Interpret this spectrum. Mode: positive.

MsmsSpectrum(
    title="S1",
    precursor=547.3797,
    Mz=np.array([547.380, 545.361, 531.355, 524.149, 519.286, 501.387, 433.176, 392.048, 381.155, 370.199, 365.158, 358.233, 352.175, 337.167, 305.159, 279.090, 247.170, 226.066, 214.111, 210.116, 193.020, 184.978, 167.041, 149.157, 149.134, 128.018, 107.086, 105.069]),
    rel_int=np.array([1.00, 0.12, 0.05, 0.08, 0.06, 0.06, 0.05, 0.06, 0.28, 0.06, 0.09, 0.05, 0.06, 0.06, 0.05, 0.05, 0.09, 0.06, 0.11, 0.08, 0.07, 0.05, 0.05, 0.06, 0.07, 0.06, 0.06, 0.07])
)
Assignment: No confident formula. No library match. Observed at 14.6 min.

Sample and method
Mass spectrometer: maXis
Run type: blank
Method: organic extract, maXis
Dataset: Human dataset
MassIVE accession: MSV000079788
